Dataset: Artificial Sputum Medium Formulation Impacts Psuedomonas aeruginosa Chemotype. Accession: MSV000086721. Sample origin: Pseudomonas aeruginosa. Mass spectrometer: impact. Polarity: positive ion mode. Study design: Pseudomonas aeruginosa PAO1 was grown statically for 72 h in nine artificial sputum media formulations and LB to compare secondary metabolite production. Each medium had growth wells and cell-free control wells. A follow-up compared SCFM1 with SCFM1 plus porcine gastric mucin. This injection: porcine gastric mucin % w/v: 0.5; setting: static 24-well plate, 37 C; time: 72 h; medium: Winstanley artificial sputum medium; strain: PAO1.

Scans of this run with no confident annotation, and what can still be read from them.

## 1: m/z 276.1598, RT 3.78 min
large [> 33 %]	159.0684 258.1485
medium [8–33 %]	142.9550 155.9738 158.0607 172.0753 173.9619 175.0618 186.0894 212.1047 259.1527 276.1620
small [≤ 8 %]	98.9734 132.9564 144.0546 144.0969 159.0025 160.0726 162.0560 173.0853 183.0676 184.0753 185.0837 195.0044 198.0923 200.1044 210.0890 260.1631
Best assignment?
Composition C16H22NO3+; not identified further. A better scan would help confirm this.
Peak assignments: 159.0684 C10H9NO+•; 172.0753 C11H10NO+; 175.0618 C10H9NO2+•; 258.1485 C16H20NO2+ loss of H2O; 276.1620 precursor

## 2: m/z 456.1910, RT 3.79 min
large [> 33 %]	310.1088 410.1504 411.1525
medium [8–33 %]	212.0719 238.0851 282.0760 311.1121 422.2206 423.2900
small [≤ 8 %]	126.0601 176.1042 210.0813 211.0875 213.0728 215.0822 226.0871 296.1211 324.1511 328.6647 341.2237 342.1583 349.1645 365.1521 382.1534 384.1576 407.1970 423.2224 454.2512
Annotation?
Ion formula probably C24H27FN3O5+. A better scan would help confirm this.
Peak assignments: 211.0875 C10H12FN2O2+; 212.0719 C10H11FNO3+; 215.0822 C9H12FN2O3+; 226.0871 C11H13FNO3+; 238.0851 C15H12NO2+; 310.1088 C15H17FNO5+; 382.1534 C24H20N3O2+ loss of H7FO3; 410.1504 C22H21FN3O4+ loss of C2H6O

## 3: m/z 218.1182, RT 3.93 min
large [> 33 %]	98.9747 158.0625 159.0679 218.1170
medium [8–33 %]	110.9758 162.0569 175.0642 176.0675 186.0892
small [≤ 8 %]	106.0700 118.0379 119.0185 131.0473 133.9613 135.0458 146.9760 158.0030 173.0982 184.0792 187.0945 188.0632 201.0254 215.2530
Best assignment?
Composition C13H16NO2+; not identified further. A better scan would help confirm this.

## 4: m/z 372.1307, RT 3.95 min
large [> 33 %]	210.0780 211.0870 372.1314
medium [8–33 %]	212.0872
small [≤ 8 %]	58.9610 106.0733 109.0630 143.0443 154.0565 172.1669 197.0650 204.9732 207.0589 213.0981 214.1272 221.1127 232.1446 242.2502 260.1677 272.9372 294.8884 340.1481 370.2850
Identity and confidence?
C20H17F3N3O+; most likely C20H16F3N3O as [M+H]+. No structure assigned.
Structure candidates for C20H16F3N3O [M+H]+, most likely first: O=C(Nc1cccc(C(F)(F)F)c1)c1ccccc1NCc1ccncc1 (44%); none of these (56%)
Peak assignments: 210.0780 C13H10N2O+•; 211.0870 C13H11N2O+; 221.1127 C14H15F2+; 372.1314 precursor

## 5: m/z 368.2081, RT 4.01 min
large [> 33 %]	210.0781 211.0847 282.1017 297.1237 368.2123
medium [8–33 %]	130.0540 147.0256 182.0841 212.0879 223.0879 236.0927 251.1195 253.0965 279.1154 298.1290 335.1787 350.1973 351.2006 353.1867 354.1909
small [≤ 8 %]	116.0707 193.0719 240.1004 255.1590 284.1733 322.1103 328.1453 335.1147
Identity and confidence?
Losses from the precursor: H2O to 350.1973. Small ions: 116.0707 C5H10NO2+. Formula: undetermined. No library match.

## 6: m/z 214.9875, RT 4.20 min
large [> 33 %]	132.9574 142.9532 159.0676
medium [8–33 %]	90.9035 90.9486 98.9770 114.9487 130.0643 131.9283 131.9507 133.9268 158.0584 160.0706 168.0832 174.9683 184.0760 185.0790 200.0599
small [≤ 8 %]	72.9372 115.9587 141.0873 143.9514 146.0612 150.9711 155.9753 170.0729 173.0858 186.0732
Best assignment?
Likely inorganic or metal-containing ion. A better scan would help confirm this.

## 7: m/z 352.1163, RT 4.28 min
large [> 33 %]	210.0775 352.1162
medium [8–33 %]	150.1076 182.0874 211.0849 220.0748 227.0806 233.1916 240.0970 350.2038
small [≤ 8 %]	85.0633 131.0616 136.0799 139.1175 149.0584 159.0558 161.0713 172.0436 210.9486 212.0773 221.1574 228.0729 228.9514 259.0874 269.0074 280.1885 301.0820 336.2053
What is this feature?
Ion formula probably C18H19NNaO5+. A better scan would help confirm this.

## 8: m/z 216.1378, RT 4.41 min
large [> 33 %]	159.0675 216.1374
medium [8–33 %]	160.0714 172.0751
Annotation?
Tentatively Pseudane V, CCCCCc1cc(=O)c2ccccc2[nH]1 (C14H17NO, [M+H]+).
Structure candidates for C14H17NO [M+H]+, most likely first: Pseudane V, CCCCCc1cc(=O)c2ccccc2[nH]1 (55%); 2-isopentylquinoline-4-one, CC(C)CCc1cc(=O)c2ccccc2[nH]1 (10%); none of these (35%)
Peak assignments: 159.0675 C10H9NO+•; 172.0751 C11H10NO+ loss of C3H8; 216.1374 precursor

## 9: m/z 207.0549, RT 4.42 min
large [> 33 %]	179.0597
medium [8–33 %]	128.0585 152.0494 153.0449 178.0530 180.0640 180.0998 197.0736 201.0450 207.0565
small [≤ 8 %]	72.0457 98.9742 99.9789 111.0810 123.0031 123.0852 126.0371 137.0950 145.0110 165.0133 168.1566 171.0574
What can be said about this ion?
Tentatively phenazine-1-carboxylic acid, O=C(O)c1cccc2nc3ccccc3nc12 (C13H8N2O2, [M+H-H2O]+). A better scan would help confirm this.
Structure candidates for C13H8N2O2 [M+H-H2O]+, most likely first: phenazine-1-carboxylic acid, O=C(O)c1cccc2nc3ccccc3nc12 (63%); phenazin-1-yl formate, O=COc1cccc2nc3ccccc3nc12 (9%); none of these (28%)
Peak assignments: 152.0494 C11H6N+ loss of C2HNO; 179.0597 C12H7N2+ loss of CO; 207.0565 precursor

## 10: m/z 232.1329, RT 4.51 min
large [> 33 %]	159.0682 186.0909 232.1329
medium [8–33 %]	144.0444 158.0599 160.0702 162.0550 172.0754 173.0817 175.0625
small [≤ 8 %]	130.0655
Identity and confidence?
Tentatively 1-hydroxy-2-pentylquinolin-4-one, CCCCCc1cc(=O)c2ccccc2n1O (C14H17NO2, [M+H]+).
Structure candidates for C14H17NO2 [M+H]+, most likely first: 1-hydroxy-2-pentylquinolin-4-one, CCCCCc1cc(=O)c2ccccc2n1O (59%); none of these (41%)
Peak assignments: 144.0444 C9H6NO+ loss of C5H12O; 158.0599 C10H8NO+ loss of C4H10O; 159.0682 C10H9NO+•; 162.0550 C9H8NO2+ loss of C5H10; 172.0754 C11H10NO+ loss of C3H8O; 186.0909 C12H12NO+ loss of C2H6O; 232.1329 precursor

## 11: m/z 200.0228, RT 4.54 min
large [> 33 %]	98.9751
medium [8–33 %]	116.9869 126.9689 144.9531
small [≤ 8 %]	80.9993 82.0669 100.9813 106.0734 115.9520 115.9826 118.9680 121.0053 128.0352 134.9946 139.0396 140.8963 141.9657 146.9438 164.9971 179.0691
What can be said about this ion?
Likely inorganic or metal-containing ion.

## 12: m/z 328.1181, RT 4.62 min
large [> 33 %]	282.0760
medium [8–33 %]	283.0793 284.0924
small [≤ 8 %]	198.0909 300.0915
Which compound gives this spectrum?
C18H18NO5+; most likely C18H17NO5 as [M+H]+. No structure assigned.
Peak assignments: 198.0909 C13H12NO+; 282.0760 C16H12NO4+ loss of C2H6O

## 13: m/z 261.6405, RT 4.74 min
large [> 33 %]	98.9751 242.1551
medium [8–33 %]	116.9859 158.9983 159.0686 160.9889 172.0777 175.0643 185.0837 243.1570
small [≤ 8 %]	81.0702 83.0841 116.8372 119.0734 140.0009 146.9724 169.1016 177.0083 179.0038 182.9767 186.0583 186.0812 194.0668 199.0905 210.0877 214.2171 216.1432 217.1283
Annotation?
Likely inorganic or metal-containing ion. A better scan would help confirm this.

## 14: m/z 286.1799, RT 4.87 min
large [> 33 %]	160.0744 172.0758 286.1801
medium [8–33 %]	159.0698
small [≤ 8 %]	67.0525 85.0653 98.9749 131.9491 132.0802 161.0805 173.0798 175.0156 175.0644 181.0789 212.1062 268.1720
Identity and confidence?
C18H24NO2+; most likely C18H23NO2 as [M+H]+. No structure assigned. A better scan would help confirm this.
Peak assignments: 160.0744 C10H10NO+; 172.0758 C11H10NO+; 286.1801 precursor

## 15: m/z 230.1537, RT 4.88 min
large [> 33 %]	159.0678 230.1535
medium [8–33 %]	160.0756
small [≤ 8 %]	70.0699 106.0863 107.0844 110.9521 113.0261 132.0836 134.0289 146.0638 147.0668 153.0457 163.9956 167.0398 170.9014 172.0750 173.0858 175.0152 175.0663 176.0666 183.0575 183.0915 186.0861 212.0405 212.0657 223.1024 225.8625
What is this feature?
C15H20NO+; most likely C15H19NO as [M+H]+. No structure assigned. A better scan would help confirm this.
Structure candidates for C15H19NO [M+H]+, most likely first: 2-hexyl-1H-quinolin-4-one, CCCCCCc1cc(=O)c2ccccc2[nH]1 (in silico) (10%); none of these (90%)
Peak assignments: 159.0678 C10H9NO+•; 160.0756 C10H10NO+ loss of C5H10; 172.0750 C11H10NO+ loss of C4H10; 230.1535 precursor

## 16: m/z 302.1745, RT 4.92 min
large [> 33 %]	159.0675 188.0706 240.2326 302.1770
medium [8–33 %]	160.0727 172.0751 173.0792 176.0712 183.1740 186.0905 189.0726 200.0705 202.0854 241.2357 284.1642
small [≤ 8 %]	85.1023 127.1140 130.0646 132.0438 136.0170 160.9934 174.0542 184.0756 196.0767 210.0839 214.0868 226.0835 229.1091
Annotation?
Losses from the precursor: H2O to 284.1642. Small ions: 130.0646 C9H8N+. Formula: undetermined. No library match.

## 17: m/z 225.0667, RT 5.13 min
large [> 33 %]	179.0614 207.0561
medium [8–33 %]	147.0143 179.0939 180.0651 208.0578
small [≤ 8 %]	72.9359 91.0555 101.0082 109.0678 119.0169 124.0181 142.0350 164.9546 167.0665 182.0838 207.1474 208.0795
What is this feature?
Losses from the precursor: H2O to 207.0561, CH2O2 to 179.0614. Candidate ion formulas, none certain: C11H14O3P+, score 0.63. Top candidate: [M+H]+ of C11H13O3P. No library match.

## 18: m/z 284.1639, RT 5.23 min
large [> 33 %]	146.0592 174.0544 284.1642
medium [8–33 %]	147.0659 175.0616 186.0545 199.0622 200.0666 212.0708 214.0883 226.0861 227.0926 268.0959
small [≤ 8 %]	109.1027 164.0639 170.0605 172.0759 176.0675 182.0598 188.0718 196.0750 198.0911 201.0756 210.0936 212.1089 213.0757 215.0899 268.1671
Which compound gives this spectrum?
Likely metal adduct ion.

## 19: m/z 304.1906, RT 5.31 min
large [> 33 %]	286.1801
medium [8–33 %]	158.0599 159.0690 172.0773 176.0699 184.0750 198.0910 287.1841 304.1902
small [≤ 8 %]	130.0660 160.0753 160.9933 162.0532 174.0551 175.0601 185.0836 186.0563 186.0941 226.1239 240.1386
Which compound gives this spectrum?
Ion formula probably C18H26NO3+. A better scan would help confirm this.
Peak assignments: 158.0599 C10H8NO+; 174.0551 C10H8NO2+; 176.0699 C10H10NO2+; 286.1801 C18H24NO2+ loss of H2O; 304.1902 precursor
